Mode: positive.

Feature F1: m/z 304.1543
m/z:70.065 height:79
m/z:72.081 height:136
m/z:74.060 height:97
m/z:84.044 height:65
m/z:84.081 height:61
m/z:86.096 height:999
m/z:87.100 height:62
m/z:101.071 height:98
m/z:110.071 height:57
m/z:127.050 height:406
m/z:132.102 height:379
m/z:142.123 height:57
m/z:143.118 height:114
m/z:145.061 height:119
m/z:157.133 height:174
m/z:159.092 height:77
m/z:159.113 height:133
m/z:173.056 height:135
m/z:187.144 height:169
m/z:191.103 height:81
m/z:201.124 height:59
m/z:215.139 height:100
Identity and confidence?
By mass alone: 159.092 C10H11N2+, 101.071 C4H9N2O+, 86.096 C5H12N+, 84.081 C5H10N+, 84.044 C4H6NO+, 74.060 C3H8NO+, 72.081 C4H10N+, 70.065 C4H8N+. No confident formula. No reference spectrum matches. Retention time: 0.7 min.

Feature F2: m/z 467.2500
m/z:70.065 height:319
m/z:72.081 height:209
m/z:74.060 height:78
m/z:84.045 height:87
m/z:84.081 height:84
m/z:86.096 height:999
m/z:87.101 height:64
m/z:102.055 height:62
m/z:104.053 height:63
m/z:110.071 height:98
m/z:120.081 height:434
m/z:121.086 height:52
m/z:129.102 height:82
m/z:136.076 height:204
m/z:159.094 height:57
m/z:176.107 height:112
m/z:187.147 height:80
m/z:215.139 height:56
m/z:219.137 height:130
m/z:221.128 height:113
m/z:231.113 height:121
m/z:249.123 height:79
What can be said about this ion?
Tentative composition C22H35N4O7+. Estimated probability 0.56. Retention time: 2.2 min.
Peaks: 70.065 = C4H8N+; 72.081 = C4H10N+; 74.060 = C3H8NO+; 84.045 = C4H6NO+; 84.081 = C5H10N+; 86.096 = C5H12N+; 102.055 = C4H8NO2+; 110.071 = C5H8N3+; 120.081 = C8H10N+; 129.102 = C6H13N2O+; 136.076 = C8H10NO+; 176.107 = C11H14NO+; 187.147 = C14H19+; 215.139 = C10H19N2O3+; 219.137 = C14H19O2+; 221.128 = C12H17N2O2+; 231.113 = C13H15N2O2+; 249.123 = C13H17N2O3+

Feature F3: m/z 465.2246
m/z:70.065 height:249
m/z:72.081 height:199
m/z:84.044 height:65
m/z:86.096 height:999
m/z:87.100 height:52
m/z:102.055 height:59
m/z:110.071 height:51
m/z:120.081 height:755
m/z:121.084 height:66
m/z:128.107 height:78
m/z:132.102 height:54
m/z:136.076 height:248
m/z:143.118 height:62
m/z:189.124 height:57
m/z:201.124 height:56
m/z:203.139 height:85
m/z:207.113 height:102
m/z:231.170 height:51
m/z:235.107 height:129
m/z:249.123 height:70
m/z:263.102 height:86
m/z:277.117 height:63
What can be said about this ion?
By mass alone: 120.081 C8H10N+, 102.055 C4H8NO2+, 86.096 C5H12N+, 84.044 C4H6NO+, 72.081 C4H10N+, 70.065 C4H8N+. No confident formula. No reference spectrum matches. Retention time: 2.4 min.

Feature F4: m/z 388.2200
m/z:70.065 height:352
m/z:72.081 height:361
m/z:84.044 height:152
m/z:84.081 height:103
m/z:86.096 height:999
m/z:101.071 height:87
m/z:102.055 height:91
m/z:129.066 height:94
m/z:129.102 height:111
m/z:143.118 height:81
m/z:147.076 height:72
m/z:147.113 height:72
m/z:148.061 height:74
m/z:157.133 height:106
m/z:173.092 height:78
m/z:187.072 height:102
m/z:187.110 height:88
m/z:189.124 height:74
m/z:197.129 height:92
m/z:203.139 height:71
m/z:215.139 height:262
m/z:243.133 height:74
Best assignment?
By mass alone: 102.055 C4H8NO2+, 101.071 C4H9N2O+, 86.096 C5H12N+, 84.081 C5H10N+, 84.044 C4H6NO+, 72.081 C4H10N+, 70.065 C4H8N+. Formula candidates: C16H30N5O6+, score 0.15. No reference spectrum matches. Retention time: 0.7 min.

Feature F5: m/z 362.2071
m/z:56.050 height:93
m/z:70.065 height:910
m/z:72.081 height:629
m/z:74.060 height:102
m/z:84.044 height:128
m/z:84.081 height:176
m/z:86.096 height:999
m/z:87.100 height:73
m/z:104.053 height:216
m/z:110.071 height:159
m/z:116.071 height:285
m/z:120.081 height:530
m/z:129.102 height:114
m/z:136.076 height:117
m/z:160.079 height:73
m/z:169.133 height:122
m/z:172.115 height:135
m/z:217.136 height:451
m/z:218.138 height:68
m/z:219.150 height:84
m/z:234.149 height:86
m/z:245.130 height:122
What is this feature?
Likely formula C16H31N3O4S ([M+H]+, ion C16H32N3O4S+). Estimated probability 0.80. Retention time: 2.2 min.
Peaks: 56.050 = C3H6N+; 70.065 = C4H8N+; 72.081 = C4H10N+; 74.060 = C3H8NO+; 84.044 = C4H6NO+; 84.081 = C5H10N+; 86.096 = C5H12N+; 104.053 = C4H10NS+; 110.071 = C5H8N3+; 116.071 = C5H10NO2+; 120.081 = C8H10N+; 129.102 = C6H13N2O+; 136.076 = C8H10NO+; 160.079 = C7H14NOS+; 169.133 = C9H17N2O+ (loss of C7H15NO3S); 172.115 = C9H18NS+ (loss of C7H14N2O4); 217.136 = C10H21N2OS+ (loss of C6H11NO3); 219.150 = C13H19N2O+ (loss of C3H13NO3S); 234.149 = C14H20NO2+ (loss of C2H12N2O2S); 245.130 = C11H21N2O2S+ (loss of C5H11NO2)
Ranked candidates for C16H31N3O4S [M+H]+: 11% Met-Ile-Val, CCC(C)C(NC(=O)C(N)CCSC)C(=O)NC(C(=O)O)C(C)C; 9% Met-Leu-Val, CSCCC(N)C(=O)NC(CC(C)C)C(=O)NC(C(=O)O)C(C)C; 80% none of these

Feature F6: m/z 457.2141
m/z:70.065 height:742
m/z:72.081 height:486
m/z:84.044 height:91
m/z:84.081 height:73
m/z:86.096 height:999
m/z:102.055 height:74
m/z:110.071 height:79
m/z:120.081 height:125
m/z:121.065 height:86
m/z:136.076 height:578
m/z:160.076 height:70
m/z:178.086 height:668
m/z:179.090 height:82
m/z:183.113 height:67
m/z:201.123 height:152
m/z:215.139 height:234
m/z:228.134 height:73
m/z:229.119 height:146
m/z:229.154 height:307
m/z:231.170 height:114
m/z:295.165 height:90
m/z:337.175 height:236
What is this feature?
By mass alone: 120.081 C8H10N+, 102.055 C4H8NO2+, 86.096 C5H12N+, 84.081 C5H10N+, 84.044 C4H6NO+, 72.081 C4H10N+, 70.065 C4H8N+. No confident formula. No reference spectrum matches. Retention time: 2.3 min.

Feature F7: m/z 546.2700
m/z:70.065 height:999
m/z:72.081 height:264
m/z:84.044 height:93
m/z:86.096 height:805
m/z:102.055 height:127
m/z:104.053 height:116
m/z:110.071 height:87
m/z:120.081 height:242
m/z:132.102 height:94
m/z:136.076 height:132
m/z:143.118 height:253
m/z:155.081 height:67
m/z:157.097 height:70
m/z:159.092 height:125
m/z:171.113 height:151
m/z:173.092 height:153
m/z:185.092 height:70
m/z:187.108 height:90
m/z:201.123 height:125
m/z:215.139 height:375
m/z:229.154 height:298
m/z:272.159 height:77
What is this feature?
By mass alone: 159.092 C10H11N2+, 120.081 C8H10N+, 102.055 C4H8NO2+, 86.096 C5H12N+, 84.044 C4H6NO+, 72.081 C4H10N+, 70.065 C4H8N+. No confident formula. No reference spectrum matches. Retention time: 2.4 min.

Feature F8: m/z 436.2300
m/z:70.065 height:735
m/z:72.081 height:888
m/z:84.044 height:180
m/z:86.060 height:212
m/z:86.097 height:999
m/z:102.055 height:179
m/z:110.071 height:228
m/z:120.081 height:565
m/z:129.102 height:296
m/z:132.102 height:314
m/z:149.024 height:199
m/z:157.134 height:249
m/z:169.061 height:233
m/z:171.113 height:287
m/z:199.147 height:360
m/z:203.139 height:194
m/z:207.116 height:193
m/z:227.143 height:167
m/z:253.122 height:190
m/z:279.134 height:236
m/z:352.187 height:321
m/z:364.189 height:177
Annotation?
Tentative composition C18H34N3O9+. Estimated probability 0.53. Retention time: 1.2 min.
Peaks: 70.065 = C4H8N+; 72.081 = C4H10N+; 84.044 = C4H6NO+; 86.060 = C4H8NO+; 86.097 = C5H12N+; 102.055 = C4H8NO2+; 110.071 = C5H8N3+; 120.081 = C8H10N+; 129.102 = C6H13N2O+; 132.102 = C6H14NO2+; 149.024 = C8H5O3+; 157.134 = C8H17N2O+; 169.061 = C7H9N2O3+; 171.113 = C8H15N2O2+; 199.147 = C15H19+; 203.139 = C9H19N2O3+; 207.116 = C16H15+; 227.143 = C16H19O+; 352.187 = C17H26N3O5+ (loss of CH8O4); 364.189 = C18H26N3O5+ (loss of H8O4)

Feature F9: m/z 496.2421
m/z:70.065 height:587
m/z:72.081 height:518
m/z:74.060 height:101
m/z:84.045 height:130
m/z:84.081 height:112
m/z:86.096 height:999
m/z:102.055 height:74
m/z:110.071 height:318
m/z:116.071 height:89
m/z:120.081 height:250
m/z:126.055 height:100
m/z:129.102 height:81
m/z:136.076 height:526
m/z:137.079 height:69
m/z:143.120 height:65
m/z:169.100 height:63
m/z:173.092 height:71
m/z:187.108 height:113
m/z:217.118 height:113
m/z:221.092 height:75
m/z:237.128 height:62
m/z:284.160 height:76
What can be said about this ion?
Tentative composition C22H34N5O8+. The call may need more than this one scan. Estimated probability 0.65. Retention time: 1.9 min.
Peaks: 70.065 = C4H8N+; 72.081 = C4H10N+; 74.060 = C3H8NO+; 84.045 = C4H6NO+; 84.081 = C5H10N+; 86.096 = C5H12N+; 102.055 = C4H8NO2+; 110.071 = C5H8N3+; 116.071 = C5H10NO2+; 120.081 = C8H10N+; 126.055 = C6H8NO2+; 129.102 = C6H13N2O+; 136.076 = C8H10NO+; 173.092 = C7H13N2O3+; 187.108 = C8H15N2O3+; 217.118 = C9H17N2O4+; 221.092 = C11H13N2O3+; 237.128 = C17H17O+; 284.160 = C13H22N3O4+
Ranked candidates for C22H33N5O8 [M+H]+: 12% CC(C)C(NC(=O)C(N)CO)C(=O)NC(CO)C(=O)NC(Cc1ccccc1)C(=O)NCC(=O)O (in silico); 88% none of these

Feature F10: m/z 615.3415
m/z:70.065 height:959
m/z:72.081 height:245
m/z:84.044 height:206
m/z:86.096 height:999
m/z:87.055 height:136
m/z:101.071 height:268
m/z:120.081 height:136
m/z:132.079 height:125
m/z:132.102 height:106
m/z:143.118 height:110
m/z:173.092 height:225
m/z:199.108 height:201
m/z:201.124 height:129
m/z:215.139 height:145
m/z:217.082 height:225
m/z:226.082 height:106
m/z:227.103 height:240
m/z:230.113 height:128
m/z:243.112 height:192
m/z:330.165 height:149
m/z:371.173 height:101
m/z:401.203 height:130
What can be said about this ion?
By mass alone: 120.081 C8H10N+, 101.071 C4H9N2O+, 87.055 C3H7N2O+, 86.096 C5H12N+, 84.044 C4H6NO+, 72.081 C4H10N+, 70.065 C4H8N+. No confident formula. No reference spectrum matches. Retention time: 2.3 min.

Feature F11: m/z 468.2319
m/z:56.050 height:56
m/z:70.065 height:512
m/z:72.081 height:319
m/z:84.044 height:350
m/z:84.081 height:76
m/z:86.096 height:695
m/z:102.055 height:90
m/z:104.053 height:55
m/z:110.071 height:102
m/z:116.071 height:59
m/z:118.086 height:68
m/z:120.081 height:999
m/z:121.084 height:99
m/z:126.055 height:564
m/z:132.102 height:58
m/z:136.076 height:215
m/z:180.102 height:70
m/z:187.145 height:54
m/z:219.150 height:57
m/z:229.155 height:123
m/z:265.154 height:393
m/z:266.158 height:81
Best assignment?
Mass differences fit C8H13NO5 to 265.154. By mass alone: 120.081 C8H10N+, 118.086 C5H12NO2+, 116.071 C5H10NO2+, 102.055 C4H8NO2+, 86.096 C5H12N+, 84.081 C5H10N+, 84.044 C4H6NO+, 72.081 C4H10N+, 70.065 C4H8N+, 56.050 C3H6N+. Formula candidates: C26H34N3O3S+, score 0.21. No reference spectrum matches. Retention time: 2.7 min.

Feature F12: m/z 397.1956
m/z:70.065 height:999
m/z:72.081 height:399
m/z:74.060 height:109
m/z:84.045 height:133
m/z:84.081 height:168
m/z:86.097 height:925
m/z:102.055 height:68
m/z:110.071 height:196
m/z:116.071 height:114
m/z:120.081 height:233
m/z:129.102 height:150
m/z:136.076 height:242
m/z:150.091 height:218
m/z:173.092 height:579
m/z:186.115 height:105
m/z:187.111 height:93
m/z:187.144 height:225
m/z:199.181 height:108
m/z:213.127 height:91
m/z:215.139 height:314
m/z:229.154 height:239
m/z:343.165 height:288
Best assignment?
Mass differences fit 3 H2O to 343.165. By mass alone: 120.081 C8H10N+, 116.071 C5H10NO2+, 102.055 C4H8NO2+, 86.097 C5H12N+, 84.081 C5H10N+, 84.045 C4H6NO+, 74.060 C3H8NO+, 72.081 C4H10N+, 70.065 C4H8N+. Formula candidates: C19H29N2O7+, score 0.11. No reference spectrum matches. Retention time: 1.8 min.

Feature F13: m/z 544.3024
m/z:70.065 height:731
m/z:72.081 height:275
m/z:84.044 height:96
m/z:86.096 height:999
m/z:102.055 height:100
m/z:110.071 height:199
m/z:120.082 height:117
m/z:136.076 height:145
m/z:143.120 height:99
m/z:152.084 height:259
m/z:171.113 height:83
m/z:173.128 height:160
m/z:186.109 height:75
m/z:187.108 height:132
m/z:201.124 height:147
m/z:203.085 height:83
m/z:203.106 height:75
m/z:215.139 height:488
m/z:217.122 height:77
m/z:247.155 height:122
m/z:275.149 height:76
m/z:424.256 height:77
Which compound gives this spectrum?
Tentative composition C24H42N5O9+. Estimated probability 0.74. Retention time: 2.1 min.
Peaks: 70.065 = C4H8N+; 72.081 = C4H10N+; 84.044 = C4H6NO+; 86.096 = C5H12N+; 102.055 = C4H8NO2+; 110.071 = C5H8N3+; 136.076 = C8H10NO+; 152.084 = C9H12O2+•; 171.113 = C8H15N2O2+; 173.128 = C8H17N2O2+; 187.108 = C8H15N2O3+; 201.124 = C9H17N2O3+; 203.085 = C16H11+; 203.106 = C13H15O2+; 215.139 = C10H19N2O3+; 217.122 = C14H17O2+

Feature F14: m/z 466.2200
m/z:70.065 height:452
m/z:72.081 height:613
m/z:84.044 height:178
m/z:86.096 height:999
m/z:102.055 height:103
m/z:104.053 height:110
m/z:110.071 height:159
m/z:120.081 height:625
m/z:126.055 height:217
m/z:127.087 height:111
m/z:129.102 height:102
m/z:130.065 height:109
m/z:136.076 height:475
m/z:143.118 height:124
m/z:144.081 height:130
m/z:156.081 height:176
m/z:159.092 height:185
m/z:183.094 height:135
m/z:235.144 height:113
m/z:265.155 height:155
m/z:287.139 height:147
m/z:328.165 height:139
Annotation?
By mass alone: 159.092 C10H11N2+, 156.081 C11H10N+, 144.081 C10H10N+, 130.065 C9H8N+, 120.081 C8H10N+, 102.055 C4H8NO2+, 86.096 C5H12N+, 84.044 C4H6NO+, 72.081 C4H10N+, 70.065 C4H8N+. No confident formula. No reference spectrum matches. Retention time: 2.6 min.

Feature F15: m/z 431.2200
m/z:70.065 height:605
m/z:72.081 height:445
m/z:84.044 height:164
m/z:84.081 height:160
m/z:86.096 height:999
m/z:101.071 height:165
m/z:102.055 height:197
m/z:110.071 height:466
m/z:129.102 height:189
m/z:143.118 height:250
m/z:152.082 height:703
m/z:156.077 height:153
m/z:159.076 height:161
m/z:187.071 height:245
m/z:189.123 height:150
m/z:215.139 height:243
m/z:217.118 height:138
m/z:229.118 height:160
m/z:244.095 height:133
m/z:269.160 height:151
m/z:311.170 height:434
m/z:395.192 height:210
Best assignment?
By mass alone: 159.076 C6H11N2O3+, 102.055 C4H8NO2+, 101.071 C4H9N2O+, 86.096 C5H12N+, 84.081 C5H10N+, 84.044 C4H6NO+, 72.081 C4H10N+, 70.065 C4H8N+. No confident formula. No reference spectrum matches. Retention time: 0.6 min.

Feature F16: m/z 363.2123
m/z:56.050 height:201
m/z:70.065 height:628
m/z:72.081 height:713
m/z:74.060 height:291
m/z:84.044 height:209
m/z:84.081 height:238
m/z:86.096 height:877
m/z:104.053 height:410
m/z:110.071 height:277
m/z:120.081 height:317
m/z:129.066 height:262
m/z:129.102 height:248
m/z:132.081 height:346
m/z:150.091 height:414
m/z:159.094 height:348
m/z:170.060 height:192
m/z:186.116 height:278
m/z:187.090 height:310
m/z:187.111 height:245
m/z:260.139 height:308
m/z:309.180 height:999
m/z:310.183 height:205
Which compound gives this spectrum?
Likely formula C16H30N2O7 ([M+H]+, ion C16H31N2O7+). A better scan would help confirm this. Estimated probability 0.77. Retention time: 1.6 min.
Peaks: 56.050 = C3H6N+; 70.065 = C4H8N+; 72.081 = C4H10N+; 74.060 = C3H8NO+; 84.044 = C4H6NO+; 84.081 = C5H10N+; 86.096 = C5H12N+; 120.081 = C8H10N+; 129.066 = C5H9N2O2+; 129.102 = C6H13N2O+; 132.081 = C9H10N+; 150.091 = C9H12NO+; 170.060 = C11H8NO+ (loss of C5H23NO6); 186.116 = C12H14N2+•; 187.111 = C13H15O+ (loss of C3H16N2O6); 309.180 = C16H25N2O4+ (loss of 3 H2O)

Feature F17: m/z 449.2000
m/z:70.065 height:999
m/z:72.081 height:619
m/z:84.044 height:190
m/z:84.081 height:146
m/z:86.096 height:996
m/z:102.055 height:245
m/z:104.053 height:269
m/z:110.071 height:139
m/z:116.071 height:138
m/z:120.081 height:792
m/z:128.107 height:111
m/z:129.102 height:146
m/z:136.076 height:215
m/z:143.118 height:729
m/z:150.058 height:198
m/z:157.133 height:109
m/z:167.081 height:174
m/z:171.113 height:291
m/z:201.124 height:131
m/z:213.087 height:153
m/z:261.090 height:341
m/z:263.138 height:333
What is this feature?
By mass alone: 120.081 C8H10N+, 116.071 C5H10NO2+, 102.055 C4H8NO2+, 86.096 C5H12N+, 84.081 C5H10N+, 84.044 C4H6NO+, 72.081 C4H10N+, 70.065 C4H8N+. No confident formula. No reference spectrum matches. Retention time: 2.1 min.

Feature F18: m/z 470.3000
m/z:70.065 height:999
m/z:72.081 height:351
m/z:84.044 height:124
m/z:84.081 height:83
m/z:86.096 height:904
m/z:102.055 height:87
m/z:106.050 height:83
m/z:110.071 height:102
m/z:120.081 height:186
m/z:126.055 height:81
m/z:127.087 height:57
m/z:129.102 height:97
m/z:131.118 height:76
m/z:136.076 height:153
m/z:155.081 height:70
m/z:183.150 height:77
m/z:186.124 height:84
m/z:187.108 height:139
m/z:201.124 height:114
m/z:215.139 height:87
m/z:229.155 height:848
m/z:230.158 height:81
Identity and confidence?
By mass alone: 120.081 C8H10N+, 106.050 C3H8NO3+, 102.055 C4H8NO2+, 86.096 C5H12N+, 84.081 C5H10N+, 84.044 C4H6NO+, 72.081 C4H10N+, 70.065 C4H8N+. Formula candidates: C27H40N3O4+, score 0.09. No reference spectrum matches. Retention time: 2.2 min.

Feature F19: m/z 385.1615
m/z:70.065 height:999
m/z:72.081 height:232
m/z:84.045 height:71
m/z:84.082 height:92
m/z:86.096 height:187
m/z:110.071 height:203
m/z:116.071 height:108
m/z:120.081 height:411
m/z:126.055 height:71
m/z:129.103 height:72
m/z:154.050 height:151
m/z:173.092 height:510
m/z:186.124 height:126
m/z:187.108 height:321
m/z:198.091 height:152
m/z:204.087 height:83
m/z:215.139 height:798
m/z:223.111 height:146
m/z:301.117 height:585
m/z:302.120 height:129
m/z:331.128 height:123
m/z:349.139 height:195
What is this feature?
Tentative composition C17H25N2O8+. Estimated probability 0.54. Retention time: 0.8 min.
Peaks: 70.065 = C4H8N+; 72.081 = C4H10N+; 84.045 = C4H6NO+; 84.082 = C5H10N+; 86.096 = C5H12N+; 116.071 = C5H10NO2+; 120.081 = C8H10N+; 126.055 = C6H8NO2+; 129.103 = C6H13N2O+; 154.050 = C7H8NO3+; 173.092 = C7H13N2O3+; 187.108 = C8H15N2O3+ (loss of C9H10O5); 198.091 = C13H12NO+ (loss of C4H13NO7); 204.087 = C8H14NO5+ (loss of C9H11NO3); 215.139 = C10H19N2O3+ (loss of C7H6O5); 223.111 = C16H15O+ (loss of CH10N2O7); 301.117 = C16H17N2O4+ (loss of CH8O4); 331.128 = C17H19N2O5+ (loss of 3 H2O); 349.139 = C17H21N2O6+ (loss of 2 H2O)
Ranked candidates for C17H24N2O8 [M+H]+: 7% O=C(CNC1C(O)OC(CO)C(O)C1O)NC(Cc1ccccc1)C(=O)O (in silico); 4% O=C(CNCC1(O)OC(CO)C(O)C1O)NC(Cc1ccccc1)C(=O)O (in silico); 89% none of these

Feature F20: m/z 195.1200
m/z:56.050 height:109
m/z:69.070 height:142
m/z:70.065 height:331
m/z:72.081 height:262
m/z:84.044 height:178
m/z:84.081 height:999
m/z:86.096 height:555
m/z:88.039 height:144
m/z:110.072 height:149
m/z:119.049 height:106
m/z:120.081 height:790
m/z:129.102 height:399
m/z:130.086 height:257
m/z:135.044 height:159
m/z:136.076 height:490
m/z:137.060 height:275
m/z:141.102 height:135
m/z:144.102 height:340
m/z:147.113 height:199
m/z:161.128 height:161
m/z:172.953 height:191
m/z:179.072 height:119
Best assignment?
By mass alone: 86.096 C5H12N+, 84.081 C5H10N+, 84.044 C4H6NO+, 72.081 C4H10N+, 70.065 C4H8N+, 69.070 C5H9+. No confident formula. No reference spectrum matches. Retention time: 0.8 min.

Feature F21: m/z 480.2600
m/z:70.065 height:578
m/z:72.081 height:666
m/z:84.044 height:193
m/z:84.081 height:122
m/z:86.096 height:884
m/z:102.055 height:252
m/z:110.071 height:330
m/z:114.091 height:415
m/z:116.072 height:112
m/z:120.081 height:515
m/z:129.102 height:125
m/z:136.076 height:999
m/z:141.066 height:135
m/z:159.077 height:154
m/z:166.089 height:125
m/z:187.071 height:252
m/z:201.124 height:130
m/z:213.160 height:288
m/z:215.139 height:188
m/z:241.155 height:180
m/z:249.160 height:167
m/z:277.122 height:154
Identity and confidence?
By mass alone: 120.081 C8H10N+, 102.055 C4H8NO2+, 86.096 C5H12N+, 84.081 C5H10N+, 84.044 C4H6NO+, 72.081 C4H10N+, 70.065 C4H8N+. No confident formula. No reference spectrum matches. Retention time: 1.8 min.

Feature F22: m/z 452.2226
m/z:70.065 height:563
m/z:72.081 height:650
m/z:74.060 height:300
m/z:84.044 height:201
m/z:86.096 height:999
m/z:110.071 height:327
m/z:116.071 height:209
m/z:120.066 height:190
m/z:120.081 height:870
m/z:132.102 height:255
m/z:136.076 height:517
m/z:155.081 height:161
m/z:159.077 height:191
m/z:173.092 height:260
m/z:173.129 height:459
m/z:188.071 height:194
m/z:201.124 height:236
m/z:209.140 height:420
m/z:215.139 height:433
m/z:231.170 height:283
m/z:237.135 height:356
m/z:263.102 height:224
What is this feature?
By mass alone: 120.081 C8H10N+, 120.066 C4H10NO3+, 116.071 C5H10NO2+, 86.096 C5H12N+, 84.044 C4H6NO+, 74.060 C3H8NO+, 72.081 C4H10N+, 70.065 C4H8N+. No confident formula. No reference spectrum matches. Retention time: 1.0 min.

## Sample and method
Source: Mus musculus
Instrument: Q Exactive
Medium: high-fat diet
Material: feces
Treatment: air (control)
Health: healthy
Genotype: Ldlr knockout
Time: age 13 weeks
Method: RPLC positive mode Q Exactive
Title: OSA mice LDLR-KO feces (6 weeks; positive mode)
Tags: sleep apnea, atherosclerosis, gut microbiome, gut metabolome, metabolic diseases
